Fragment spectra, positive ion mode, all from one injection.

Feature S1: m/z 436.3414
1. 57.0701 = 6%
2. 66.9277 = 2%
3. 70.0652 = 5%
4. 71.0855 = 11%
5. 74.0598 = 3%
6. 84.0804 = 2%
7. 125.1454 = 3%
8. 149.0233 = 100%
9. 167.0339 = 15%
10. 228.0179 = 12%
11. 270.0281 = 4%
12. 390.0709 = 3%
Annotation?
C26H46NO4+; most likely C26H42O4 as [M+NH4]+. No structure assigned. Class: Benzene and substituted derivatives. It comes off at 135 s.
Chance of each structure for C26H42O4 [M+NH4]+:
- 11% Dinonyl phthalate, CCCCCCCCCOC(=O)c1ccccc1C(=O)OCCCCCCCCC
- 5% Octyl decyl phthalate, CCCCCCCCCCOC(=O)c1ccccc1C(=O)OCCCCCCCC
- 4% 1-O-heptyl 2-O-undecyl benzene-1,2-dicarboxylate, CCCCCCCCCCCOC(=O)c1ccccc1C(=O)OCCCCCCC
- 3% bis(2-ethylheptyl) benzene-1,2-dicarboxylate, CCCCCC(CC)COC(=O)c1ccccc1C(=O)OCC(CC)CCCCC
- 77% none of these
Annotated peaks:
- 57.0701: C4H9+
- 71.0855: C5H11+
- 149.0233: C8H5O3+
- 167.0339: C8H7O4+

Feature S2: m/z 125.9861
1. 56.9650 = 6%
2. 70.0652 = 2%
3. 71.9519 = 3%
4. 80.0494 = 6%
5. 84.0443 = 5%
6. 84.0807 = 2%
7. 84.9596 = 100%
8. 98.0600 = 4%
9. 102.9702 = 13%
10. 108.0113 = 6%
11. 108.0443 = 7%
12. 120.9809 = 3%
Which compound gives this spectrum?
Probably not a sample metabolite as such: calcium adduct ion, CaC3H4NO2+. It comes off at 136 s.

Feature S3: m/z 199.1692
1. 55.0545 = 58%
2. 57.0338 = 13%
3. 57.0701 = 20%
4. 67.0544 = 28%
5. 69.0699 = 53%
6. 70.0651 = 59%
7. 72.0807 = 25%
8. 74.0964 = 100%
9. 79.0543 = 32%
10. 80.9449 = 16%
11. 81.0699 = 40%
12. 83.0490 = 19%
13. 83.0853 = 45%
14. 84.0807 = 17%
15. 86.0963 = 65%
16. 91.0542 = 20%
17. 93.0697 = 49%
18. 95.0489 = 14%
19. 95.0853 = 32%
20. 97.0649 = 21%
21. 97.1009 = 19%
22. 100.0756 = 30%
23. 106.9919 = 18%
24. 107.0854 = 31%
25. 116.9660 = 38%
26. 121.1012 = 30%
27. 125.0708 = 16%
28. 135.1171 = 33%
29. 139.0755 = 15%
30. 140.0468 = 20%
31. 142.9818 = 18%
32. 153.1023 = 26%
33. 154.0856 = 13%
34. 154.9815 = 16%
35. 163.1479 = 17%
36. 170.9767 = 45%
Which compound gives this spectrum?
Losses from the precursor: 2 H2O to 163.1479. Low-mass fragments fit 97.1009 C7H13+, 97.0649 C6H9O+, 95.0853 C7H11+, 83.0853 C6H11+, 83.0490 C5H7O+, 81.0699 C6H9+, 69.0699 C5H9+, 67.0544 C5H7+, 57.0701 C4H9+, 57.0338 C3H5O+, 55.0545 C4H7+. It comes off at 137 s.

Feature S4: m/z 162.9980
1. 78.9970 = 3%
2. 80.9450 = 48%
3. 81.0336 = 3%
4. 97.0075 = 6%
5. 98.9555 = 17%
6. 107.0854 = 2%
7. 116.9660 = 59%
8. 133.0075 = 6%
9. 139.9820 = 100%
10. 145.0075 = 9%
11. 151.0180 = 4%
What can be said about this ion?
Reads as inorganic or metal-containing ion. A better scan would help confirm this. It comes off at 138 s.

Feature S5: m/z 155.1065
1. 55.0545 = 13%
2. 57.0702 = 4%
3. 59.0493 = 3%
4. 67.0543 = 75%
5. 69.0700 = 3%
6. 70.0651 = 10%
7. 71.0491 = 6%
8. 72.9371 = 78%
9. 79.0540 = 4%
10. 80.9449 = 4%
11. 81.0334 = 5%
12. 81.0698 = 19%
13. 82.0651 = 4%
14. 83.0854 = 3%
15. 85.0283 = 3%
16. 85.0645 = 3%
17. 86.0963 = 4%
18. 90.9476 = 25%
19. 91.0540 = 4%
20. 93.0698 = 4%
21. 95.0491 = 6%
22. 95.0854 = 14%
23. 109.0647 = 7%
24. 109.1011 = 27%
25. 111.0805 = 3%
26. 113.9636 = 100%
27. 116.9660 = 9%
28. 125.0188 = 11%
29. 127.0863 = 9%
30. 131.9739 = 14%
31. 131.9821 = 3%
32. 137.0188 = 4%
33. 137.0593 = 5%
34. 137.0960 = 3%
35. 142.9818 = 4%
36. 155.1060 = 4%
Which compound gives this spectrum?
Losses from the precursor: CH2O2 to 109.1011, C2H4O2 to 95.0854. Low-mass fragments fit 127.0863 C6H11N2O+, 109.1011 C8H13+, 109.0647 C7H9O+, 95.0854 C7H11+, 95.0491 C6H7O+, 81.0698 C6H9+, 81.0334 C5H5O+, 71.0491 C4H7O+, 67.0543 C5H7+, 55.0545 C4H7+. It comes off at 139 s.

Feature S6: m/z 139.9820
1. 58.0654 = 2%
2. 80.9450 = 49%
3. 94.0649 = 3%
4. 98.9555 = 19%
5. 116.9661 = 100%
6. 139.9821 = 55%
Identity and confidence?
Reads as inorganic or metal-containing ion. It comes off at 141 s.

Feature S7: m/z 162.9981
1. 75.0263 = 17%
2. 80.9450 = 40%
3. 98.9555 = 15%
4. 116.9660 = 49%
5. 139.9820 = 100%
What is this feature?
Reads as inorganic or metal-containing ion. It comes off at 148 s.

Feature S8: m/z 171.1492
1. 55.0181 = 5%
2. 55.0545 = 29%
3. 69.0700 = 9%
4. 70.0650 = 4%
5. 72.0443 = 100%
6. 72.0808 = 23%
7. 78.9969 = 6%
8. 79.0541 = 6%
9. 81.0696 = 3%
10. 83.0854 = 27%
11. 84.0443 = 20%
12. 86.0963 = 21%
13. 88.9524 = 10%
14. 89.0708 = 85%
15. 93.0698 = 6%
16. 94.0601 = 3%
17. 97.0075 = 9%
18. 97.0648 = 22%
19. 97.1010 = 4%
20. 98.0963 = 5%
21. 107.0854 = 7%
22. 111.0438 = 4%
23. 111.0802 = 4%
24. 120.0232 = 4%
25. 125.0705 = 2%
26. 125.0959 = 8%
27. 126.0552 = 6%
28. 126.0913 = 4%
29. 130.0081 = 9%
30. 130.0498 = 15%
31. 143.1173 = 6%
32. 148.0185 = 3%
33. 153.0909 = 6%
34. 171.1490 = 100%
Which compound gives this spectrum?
C9H19N2O+; most likely C9H18N2O as [M+H]+. No structure assigned. It comes off at 150 s.
Chance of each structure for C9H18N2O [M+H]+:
- 26% 3-Cyclohexyl-1,1-dimethylurea, CN(C)C(=O)NC1CCCCC1
- 74% none of these
Annotated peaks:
- 55.0181: C3H3O+ (C6H16N2 lost)
- 55.0545: C4H7+ (C5H12N2O lost)
- 69.0700: C5H9+ (C4H10N2O lost)
- 72.0443: C3H6NO+ (C6H13N lost)
- 72.0808: C4H10N+ (C5H9NO lost)
- 79.0541: C6H7+ (C3H12N2O lost)
- 83.0854: C6H11+ (C3H8N2O lost)
- 84.0443: C4H6NO+ (C5H13N lost)
- 86.0963: C5H12N+ (C4H7NO lost)
- 89.0708: C3H9N2O+ (C6H10 lost)
- 93.0698: C7H9+ (C2H10N2O lost)
- 97.0648: C6H9O+ (C3H10N2 lost)
- 97.1010: C7H13+ (C2H6N2O lost)
- 98.0963: C6H12N+ (C3H7NO lost)
- 107.0854: C8H11+ (CH8N2O lost)
- 111.0802: C7H11O+ (C2H8N2 lost)
- 125.0959: C8H13O+ (CH6N2 lost)
- 143.1173: C7H15N2O+ (C2H4 lost)
- 171.1490: precursor

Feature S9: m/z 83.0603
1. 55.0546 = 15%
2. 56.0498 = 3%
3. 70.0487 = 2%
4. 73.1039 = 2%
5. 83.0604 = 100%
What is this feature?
C4H7N2+; most likely C4H6N2 as [M+H]+. No structure assigned. It comes off at 160 s.

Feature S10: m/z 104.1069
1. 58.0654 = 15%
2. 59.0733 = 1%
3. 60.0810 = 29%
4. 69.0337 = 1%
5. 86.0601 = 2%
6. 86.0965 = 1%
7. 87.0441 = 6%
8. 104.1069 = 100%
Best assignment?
[M]+ of C5H14NO; a weak lead is Choline, C[N+](C)(C)CCO or something close to it. Class: Organonitrogen compounds. It comes off at 162 s.
Chance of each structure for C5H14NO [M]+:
- 47% Choline, C[N+](C)(C)CCO
- 53% none of these
Annotated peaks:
- 58.0654: C3H8N+ (C2H6O lost)
- 60.0810: C3H10N+ (C2H4O lost)
- 104.1069: precursor

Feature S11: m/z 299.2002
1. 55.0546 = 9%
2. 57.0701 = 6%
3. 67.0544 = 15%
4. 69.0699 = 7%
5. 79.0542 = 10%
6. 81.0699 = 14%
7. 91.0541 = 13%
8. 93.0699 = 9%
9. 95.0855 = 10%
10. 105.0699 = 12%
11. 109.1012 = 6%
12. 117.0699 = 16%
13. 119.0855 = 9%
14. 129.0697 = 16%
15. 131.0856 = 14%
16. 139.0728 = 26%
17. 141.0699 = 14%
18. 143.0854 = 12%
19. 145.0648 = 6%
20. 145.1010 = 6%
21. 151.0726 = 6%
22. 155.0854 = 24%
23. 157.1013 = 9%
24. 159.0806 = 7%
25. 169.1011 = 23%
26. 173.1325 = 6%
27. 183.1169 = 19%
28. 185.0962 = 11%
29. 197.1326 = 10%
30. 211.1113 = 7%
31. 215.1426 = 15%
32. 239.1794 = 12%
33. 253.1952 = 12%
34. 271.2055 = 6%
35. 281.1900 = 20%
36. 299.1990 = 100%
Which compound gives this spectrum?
The ion is C20H27O2+. It comes off at 163 s.
Annotated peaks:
- 55.0546: C4H7+
- 57.0701: C4H9+
- 67.0544: C5H7+
- 69.0699: C5H9+
- 79.0542: C6H7+
- 81.0699: C6H9+
- 91.0541: C7H7+
- 93.0699: C7H9+
- 95.0855: C7H11+
- 105.0699: C8H9+ (C12H18O2 lost)
- 109.1012: C8H13+ (C12H14O2 lost)
- 117.0699: C9H9+ (C11H18O2 lost)
- 119.0855: C9H11+ (C11H16O2 lost)
- 129.0697: C10H9+ (C10H18O2 lost)
- 131.0856: C10H11+ (C10H16O2 lost)
- 141.0699: C11H9+ (C9H18O2 lost)
- 143.0854: C11H11+ (C9H16O2 lost)
- 145.0648: C10H9O+ (C10H18O lost)
- 145.1010: C11H13+ (C9H14O2 lost)
- 155.0854: C12H11+ (C8H16O2 lost)
- 157.1013: C12H13+ (C8H14O2 lost)
- 159.0806: C11H11O+ (C9H16O lost)
- 169.1011: C13H13+ (C7H14O2 lost)
- 173.1325: C13H17+ (C7H10O2 lost)
- 183.1169: C14H15+ (C6H12O2 lost)
- 185.0962: C13H13O+ (C7H14O lost)
- 197.1326: C15H17+ (C5H10O2 lost)
- 211.1113: C15H15O+ (C5H12O lost)
- 215.1426: C15H19O+ (C5H8O lost)
- 239.1794: C18H23+ (C2H4O2 lost)
- 253.1952: C19H25+ (CH2O2 lost)
- 271.2055: C19H27O+ (CO lost)
- 281.1900: C20H25O+ (H2O lost)
- 299.1990: precursor

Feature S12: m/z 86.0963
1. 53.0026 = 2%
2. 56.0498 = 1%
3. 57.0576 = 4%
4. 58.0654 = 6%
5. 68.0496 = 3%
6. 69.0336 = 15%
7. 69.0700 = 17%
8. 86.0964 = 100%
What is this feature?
C5H12N+; most likely C5H11N as [M+H]+. No structure assigned. It comes off at 166 s.
Chance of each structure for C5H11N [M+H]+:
- 11% pentan-2-imine, CCCC(C)=N
- 10% Piperidine, C1CCNCC1
- 79% none of these
Annotated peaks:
- 56.0498: C3H6N+ (C2H6 lost)
- 58.0654: C3H8N+ (C2H4 lost)
- 69.0700: C5H9+ (NH3 lost)
- 86.0964: precursor

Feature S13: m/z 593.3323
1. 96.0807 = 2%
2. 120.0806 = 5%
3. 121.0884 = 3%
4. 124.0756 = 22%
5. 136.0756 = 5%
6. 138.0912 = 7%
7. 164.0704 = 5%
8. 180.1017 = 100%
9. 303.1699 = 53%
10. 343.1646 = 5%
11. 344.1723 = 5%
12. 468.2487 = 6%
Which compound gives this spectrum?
[M+H]+ of C33H44N4O6, probably Urobilinogen, CCC1=C(C)C(Cc2[nH]c(Cc3[nH]c(CC4NC(=O)C(C)=C4CC)c(C)c3CCC(=O)O)c(CCC(=O)O)c2C)NC1=O. Class: Tetrapyrroles and derivatives. It comes off at 171 s.
Chance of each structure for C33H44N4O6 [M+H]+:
- 71% Urobilinogen, CCC1=C(C)C(Cc2[nH]c(Cc3[nH]c(CC4NC(=O)C(C)=C4CC)c(C)c3CCC(=O)O)c(CCC(=O)O)c2C)NC1=O
- 6% CCC1=C(C)C(Cc2[nH]c(Cc3[nH]c(CC4NC(=O)C(CC)=C4C)c(C)c3CCC(=O)O)c(CCC(=O)O)c2C)NC1=O
- 23% none of these
Annotated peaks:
- 120.0806: C8H10N+
- 124.0756: C7H10NO+
- 136.0756: C8H10NO+
- 138.0912: C8H12NO+
- 164.0704: C9H10NO2+
- 180.1017: C10H14NO2+
- 303.1699: C17H23N2O3+
- 343.1646: C19H23N2O4+
- 468.2487: C26H34N3O5+ (C7H11NO lost)

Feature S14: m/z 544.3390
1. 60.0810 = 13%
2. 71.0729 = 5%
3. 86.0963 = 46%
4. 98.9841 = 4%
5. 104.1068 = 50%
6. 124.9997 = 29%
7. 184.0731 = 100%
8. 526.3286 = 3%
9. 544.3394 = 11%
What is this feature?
Best ion formula, uncertain: C26H52NNaO7P+. Class: Glycerophospholipids. This ion alone may not settle the call. It comes off at 179 s.
Annotated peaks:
- 60.0810: C3H10N+
- 86.0963: C5H12N+
- 104.1068: C5H14NO+
- 544.3394: precursor

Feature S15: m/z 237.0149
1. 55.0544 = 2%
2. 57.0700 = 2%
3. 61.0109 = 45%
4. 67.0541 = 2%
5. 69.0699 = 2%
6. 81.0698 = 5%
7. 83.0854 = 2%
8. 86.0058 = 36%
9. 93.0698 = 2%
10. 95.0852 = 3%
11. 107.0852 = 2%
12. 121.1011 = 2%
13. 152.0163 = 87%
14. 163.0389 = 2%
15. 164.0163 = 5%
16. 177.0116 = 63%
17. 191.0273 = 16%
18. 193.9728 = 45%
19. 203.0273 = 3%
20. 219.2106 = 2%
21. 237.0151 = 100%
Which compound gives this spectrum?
[M+H]+ of C10H8N2OS2; best candidate, uncertain: 2-(4,5-dihydro-1,3-thiazol-2-yl)-1,3-benzothiazol-6-ol, Oc1ccc2nc(C3=NCCS3)sc2c1. Class: Benzothiazoles. It comes off at 182 s.
Chance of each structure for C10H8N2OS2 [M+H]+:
- 52% 2-(4,5-dihydro-1,3-thiazol-2-yl)-1,3-benzothiazol-6-ol, Oc1ccc2nc(C3=NCCS3)sc2c1
- 4% 2-(4,5-dihydro-1,3-thiazol-2-yl)-1,2-benzothiazol-3-one, O=c1c2ccccc2sn1C1=NCCS1
- 4% 2-(4,5-dihydro-1,3-thiazol-2-yl)-1,3-benzothiazol-4-ol, Oc1cccc2sc(C3=NCCS3)nc12
- 40% none of these
Annotated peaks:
- 61.0109: C2H5S+ (C8H4N2OS lost)
- 86.0058: C3H4NS+ (C7H5NOS lost)
- 152.0163: C7H6NOS+ (C3H3NS lost)
- 164.0163: C8H6NOS+ (C2H3NS lost)
- 177.0116: C8H5N2OS+ (C2H4S lost)
- 191.0273: C9H7N2OS+ (CH2S lost)
- 237.0151: precursor

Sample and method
Species: Mus musculus
Acquired on: Q Exactive
Health: healthy
Method: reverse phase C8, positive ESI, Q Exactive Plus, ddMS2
Material: large intestine tissue
Setting: 5 cm from anus
Time: 89 days post infection
Treatment: uninfected control
Study: Mice GIMap Large-Intestine Positive
